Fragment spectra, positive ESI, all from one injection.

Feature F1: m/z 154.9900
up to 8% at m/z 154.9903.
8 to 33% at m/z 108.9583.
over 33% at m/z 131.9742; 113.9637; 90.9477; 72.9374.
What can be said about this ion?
Likely inorganic or metal-containing ion. Confidence 0.80. Elutes at 367 s.

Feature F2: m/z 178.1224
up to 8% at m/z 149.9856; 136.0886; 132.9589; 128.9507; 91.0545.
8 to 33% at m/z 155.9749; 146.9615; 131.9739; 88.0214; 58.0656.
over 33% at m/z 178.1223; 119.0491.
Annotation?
Composition C11H16NO+; not identified further. Elutes at 365 s.

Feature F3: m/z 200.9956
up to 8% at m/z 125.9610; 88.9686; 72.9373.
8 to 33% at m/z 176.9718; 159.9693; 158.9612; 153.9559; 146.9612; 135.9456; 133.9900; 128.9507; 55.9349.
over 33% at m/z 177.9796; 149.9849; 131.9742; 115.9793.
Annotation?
Likely inorganic or metal-containing ion. Confidence 0.80. Elutes at 363 s.

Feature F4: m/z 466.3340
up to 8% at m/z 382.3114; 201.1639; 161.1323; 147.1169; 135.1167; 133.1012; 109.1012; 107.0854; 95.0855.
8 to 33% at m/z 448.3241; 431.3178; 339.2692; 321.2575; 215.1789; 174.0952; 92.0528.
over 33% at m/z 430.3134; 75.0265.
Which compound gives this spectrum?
[M+H]+ of C27H47NO3S; a weak lead is CSCCNC(=O)CCC(C)C1CCC2C3CCC4CC(O)CCC4(C)C3CC(O)C12C or something close to it. Likely class: Steroids and steroid derivatives. Confidence 0.52. Elutes at 355 s.
Annotated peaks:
- 75.0265: C3H7S+
- 92.0528: C3H10NS+
- 95.0855: C7H11+
- 107.0854: C8H11+
- 109.1012: C8H13+
- 133.1012: C10H13+
- 135.1167: C10H15+
- 147.1169: C11H15+
- 161.1323: C12H17+
- 174.0952: C8H16NOS+
- 201.1639: C15H21+
- 215.1789: C16H23+
- 321.2575: C24H33+
- 339.2692: C24H35O+
- 382.3114: C26H40NO+ (loss of CH8O2S)
- 430.3134: C27H44NOS+ (loss of 2 H2O)
- 448.3241: C27H46NO2S+ (loss of H2O)
Ranked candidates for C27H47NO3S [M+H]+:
- 0.25 CSCCNC(=O)CCC(C)C1CCC2C3CCC4CC(O)CCC4(C)C3CC(O)C12C
- 0.19 CSCCNC(=O)CCC(C)C1CCC2C3C(O)CC4CC(O)CCC4(C)C3CCC12C
- 0.56 none of these

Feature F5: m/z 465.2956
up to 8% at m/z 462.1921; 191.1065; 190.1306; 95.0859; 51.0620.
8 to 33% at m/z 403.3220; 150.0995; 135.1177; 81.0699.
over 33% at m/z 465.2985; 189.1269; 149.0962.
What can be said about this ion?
Ion formula probably C28H42NaO4+. This ion alone may not settle the call. Confidence 0.59. Elutes at 369 s.
Annotated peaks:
- 81.0699: C6H9+
- 95.0859: C7H11+
- 135.1177: C10H15+
- 149.0962: C10H13O+
- 189.1269: C13H17O+
- 191.1065: C12H15O2+
- 465.2985: C28H42NaO4+ (precursor)

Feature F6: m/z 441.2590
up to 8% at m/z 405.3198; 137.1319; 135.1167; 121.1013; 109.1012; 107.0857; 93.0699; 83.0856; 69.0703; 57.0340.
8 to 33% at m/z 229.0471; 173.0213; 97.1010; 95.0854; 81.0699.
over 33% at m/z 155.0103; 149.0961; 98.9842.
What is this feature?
Tentatively the lipid LPG O-14:1 (C20H41O8P, [M+H]+). Confidence 0.61. Elutes at 355 s.
Annotated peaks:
- 57.0340: C3H5O+
- 69.0703: C5H9+
- 81.0699: C6H9+
- 83.0856: C6H11+
- 93.0699: C7H9+
- 95.0854: C7H11+
- 97.1010: C7H13+
- 98.9842: H4O4P+
- 107.0857: C8H11+
- 109.1012: C8H13+
- 121.1013: C9H13+
- 135.1167: C10H15+
- 149.0961: C10H13O+
- 155.0103: C3H8O5P+
- 173.0213: C3H10O6P+
- 229.0471: C6H14O7P+

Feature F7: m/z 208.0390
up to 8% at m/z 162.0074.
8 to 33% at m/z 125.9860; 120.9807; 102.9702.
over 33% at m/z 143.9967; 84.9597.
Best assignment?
Probably not a sample metabolite as such: calcium adduct ion, CaC7H10N3O2+. Confidence 0.80. Elutes at 350 s.

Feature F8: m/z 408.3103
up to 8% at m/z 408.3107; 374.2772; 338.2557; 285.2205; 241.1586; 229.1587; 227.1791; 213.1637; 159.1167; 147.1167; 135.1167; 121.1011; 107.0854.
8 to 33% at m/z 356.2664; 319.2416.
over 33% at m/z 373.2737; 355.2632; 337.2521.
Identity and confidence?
[M+NH4]+ of C24H38O4; a weak lead is 7alpha-hydroxy-3-oxo-5beta-cholan-24-oate, CC(CCC(=O)O)C1CCC2C3C(O)CC4CC(=O)CCC4(C)C3CCC12C or something close to it. Confidence 0.68. Elutes at 343 s.
Annotated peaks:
- 159.1167: C12H15+
- 213.1637: C16H21+
- 319.2416: C24H31+ (loss of H11NO4)
- 337.2521: C24H33O+ (loss of H9NO3)
- 355.2632: C24H35O2+ (loss of 2 H2O + NH3)
- 373.2737: C24H37O3+ (loss of H2O + NH3)
- 408.3107: C24H42NO4+ (precursor)
Ranked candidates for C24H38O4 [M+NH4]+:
- 0.30 Apocholic acid, CC(CCC(=O)O)C1CCC2=C3CCC4CC(O)CCC4(C)C3CC(O)C21C
- 0.12 7alpha-hydroxy-3-oxo-5beta-cholan-24-oate, CC(CCC(=O)O)C1CCC2C3C(O)CC4CC(=O)CCC4(C)C3CCC12C
- 0.58 none of these

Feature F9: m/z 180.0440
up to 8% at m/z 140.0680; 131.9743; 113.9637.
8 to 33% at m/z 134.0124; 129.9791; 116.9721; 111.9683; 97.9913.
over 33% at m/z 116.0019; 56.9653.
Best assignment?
Probably not a sample metabolite as such: calcium adduct ion, CaC6H10N3O+. Confidence 0.52. Elutes at 367 s.

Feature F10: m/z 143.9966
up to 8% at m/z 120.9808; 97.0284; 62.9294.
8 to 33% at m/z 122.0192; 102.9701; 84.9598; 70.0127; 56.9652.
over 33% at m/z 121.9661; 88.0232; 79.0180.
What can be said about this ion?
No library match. No formula scored well. By mass alone: 97.0284 C5H5O2+, 79.0180 C5H3O+. Elutes at 348 s.

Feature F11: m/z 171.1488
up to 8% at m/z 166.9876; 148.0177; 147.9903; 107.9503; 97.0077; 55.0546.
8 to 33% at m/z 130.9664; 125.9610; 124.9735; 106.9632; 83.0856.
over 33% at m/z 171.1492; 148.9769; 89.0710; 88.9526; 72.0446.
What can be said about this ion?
C9H19N2O+; most likely C9H18N2O as [M+H]+. No structure assigned. Elutes at 352 s.

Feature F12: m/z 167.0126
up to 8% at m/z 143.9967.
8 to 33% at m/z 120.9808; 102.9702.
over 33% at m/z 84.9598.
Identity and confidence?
Likely inorganic or metal-containing ion. Confidence 0.80. Elutes at 353 s.

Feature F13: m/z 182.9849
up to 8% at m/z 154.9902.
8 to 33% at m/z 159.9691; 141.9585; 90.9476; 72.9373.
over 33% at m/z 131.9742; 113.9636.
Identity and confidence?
Likely inorganic or metal-containing ion. Confidence 0.80. Elutes at 369 s.

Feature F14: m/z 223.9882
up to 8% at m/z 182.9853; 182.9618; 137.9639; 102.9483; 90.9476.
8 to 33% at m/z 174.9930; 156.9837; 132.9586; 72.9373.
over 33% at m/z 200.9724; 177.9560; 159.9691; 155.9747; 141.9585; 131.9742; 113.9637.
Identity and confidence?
Likely inorganic or metal-containing ion. Confidence 0.80. Elutes at 351 s.

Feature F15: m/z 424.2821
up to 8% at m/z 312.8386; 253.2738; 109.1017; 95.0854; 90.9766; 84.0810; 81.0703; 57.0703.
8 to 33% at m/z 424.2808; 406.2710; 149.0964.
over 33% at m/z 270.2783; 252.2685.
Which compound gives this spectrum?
C20H43NO6P+; most likely C20H42NO6P as [M+H]+. No structure assigned. Confidence 0.88. Elutes at 357 s.
Annotated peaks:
- 84.0810: C5H10N+
- 95.0854: C7H11+
- 149.0964: C10H13O+
- 252.2685: C17H34N+
- 270.2783: C17H36NO+
- 406.2710: C20H41NO5P+ (loss of H2O)
- 424.2808: C20H43NO6P+ (precursor)

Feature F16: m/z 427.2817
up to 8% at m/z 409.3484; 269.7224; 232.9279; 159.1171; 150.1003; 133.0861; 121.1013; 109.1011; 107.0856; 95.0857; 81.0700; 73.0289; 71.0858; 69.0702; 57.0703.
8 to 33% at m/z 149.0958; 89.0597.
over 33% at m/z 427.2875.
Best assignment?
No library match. No formula scored well. By mass alone: 159.1171 C12H15+, 149.0958 C10H13O+, 133.0861 C6H13O3+, 121.1013 C9H13+, 109.1011 C8H13+, 107.0856 C8H11+, 95.0857 C7H11+, 89.0597 C4H9O2+, 81.0700 C6H9+, 73.0289 C3H5O2+, 71.0858 C5H11+, 69.0702 C5H9+, 57.0703 C4H9+. Often a marker: 133.0861 (polyethylene glycol unit), 89.0597 (polyethylene glycol unit); isomers are possible. Elutes at 369 s.

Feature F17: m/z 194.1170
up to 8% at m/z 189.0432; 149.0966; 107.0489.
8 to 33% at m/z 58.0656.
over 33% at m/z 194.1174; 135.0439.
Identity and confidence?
Tentatively (4-carboxyphenyl)methyl-trimethylazanium, C[N+](C)(C)Cc1ccc(C(=O)O)cc1 (C11H16NO2, [M]+). Confidence 0.56. Elutes at 345 s.
Annotated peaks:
- 58.0656: C3H8N+
- 107.0489: C7H7O+ (loss of C4H9NO)
- 135.0439: C8H7O2+ (loss of C3H9N)
- 149.0966: C10H13O+ (loss of CH3NO)
- 194.1174: C11H16NO2+ (precursor)
Ranked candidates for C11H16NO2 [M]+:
- 0.56 (4-carboxyphenyl)methyl-trimethylazanium, C[N+](C)(C)Cc1ccc(C(=O)O)cc1
- 0.06 (3-carboxyphenyl)methyl-trimethylazanium, C[N+](C)(C)Cc1cccc(C(=O)O)c1
- 0.38 none of these

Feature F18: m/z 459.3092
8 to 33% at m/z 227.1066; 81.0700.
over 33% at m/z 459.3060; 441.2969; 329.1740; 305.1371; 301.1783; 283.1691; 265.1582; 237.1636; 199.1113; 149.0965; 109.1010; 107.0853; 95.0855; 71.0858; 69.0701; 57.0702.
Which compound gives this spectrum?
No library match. Candidate ion formulas, none certain: C22H44N4O4P+ (100% of fragment height). By mass alone: 149.0965 C10H13O+, 109.1010 C8H13+, 107.0853 C8H11+, 95.0855 C7H11+, 81.0700 C6H9+, 71.0858 C5H11+, 69.0701 C5H9+, 57.0702 C4H9+. Elutes at 359 s.

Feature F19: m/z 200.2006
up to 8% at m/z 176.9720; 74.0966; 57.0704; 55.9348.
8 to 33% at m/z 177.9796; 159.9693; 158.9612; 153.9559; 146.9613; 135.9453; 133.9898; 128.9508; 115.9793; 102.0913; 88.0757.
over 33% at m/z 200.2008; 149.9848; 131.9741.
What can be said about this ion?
Composition C12H26NO+; not identified further. A better scan would help confirm this. Much of the strong signal is not assigned to this ion. Elutes at 357 s.

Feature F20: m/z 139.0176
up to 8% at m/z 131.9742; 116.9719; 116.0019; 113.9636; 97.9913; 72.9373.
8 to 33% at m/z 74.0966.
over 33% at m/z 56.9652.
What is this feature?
Likely inorganic or metal-containing ion. Confidence 0.80. Elutes at 359 s.

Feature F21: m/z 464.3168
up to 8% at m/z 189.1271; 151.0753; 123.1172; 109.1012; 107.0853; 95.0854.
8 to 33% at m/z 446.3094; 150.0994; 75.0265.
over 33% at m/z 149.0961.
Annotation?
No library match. Candidate ion formulas, none certain: C27H46NO3S+ (89% of fragment height). By mass alone: 149.0961 C10H13O+. Elutes at 358 s.

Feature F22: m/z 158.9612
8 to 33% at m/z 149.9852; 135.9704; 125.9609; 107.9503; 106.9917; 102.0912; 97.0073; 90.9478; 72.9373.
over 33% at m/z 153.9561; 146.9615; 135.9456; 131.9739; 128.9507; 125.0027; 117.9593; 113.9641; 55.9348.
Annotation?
Likely inorganic or metal-containing ion. Confidence 0.80. Elutes at 363 s.

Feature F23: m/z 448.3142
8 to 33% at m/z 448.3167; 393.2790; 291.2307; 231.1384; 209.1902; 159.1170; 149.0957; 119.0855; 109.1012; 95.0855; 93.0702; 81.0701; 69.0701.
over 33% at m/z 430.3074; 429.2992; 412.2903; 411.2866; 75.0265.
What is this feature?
Ion formula probably C27H43O5+. What was isolated is the M+1 isotope of that ion. Confidence 0.85. Elutes at 354 s.

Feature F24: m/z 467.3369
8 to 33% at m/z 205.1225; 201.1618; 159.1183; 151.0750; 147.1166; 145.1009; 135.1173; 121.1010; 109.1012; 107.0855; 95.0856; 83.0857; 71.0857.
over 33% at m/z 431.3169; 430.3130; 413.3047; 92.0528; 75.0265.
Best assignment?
Ion formula probably C27H48NO3S+. What was isolated is the M+1 isotope of that ion. Confidence 0.74. Elutes at 353 s.

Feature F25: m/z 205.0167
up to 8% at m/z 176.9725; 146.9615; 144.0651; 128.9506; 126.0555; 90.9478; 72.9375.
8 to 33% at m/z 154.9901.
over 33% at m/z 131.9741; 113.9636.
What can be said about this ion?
Likely inorganic or metal-containing ion. Confidence 0.80. Elutes at 352 s.

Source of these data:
Organism or sample type: Rattus norvegicus
Mass spectrometer: maXis
Study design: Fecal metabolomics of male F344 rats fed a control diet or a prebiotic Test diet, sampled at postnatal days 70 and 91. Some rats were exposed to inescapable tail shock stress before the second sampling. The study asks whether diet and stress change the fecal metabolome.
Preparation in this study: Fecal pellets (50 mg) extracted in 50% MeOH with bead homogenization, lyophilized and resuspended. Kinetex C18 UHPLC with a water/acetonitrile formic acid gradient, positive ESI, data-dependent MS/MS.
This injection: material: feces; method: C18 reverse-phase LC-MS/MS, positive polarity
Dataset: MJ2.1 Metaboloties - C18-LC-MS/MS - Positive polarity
Tags: MJ2.1 metabolites
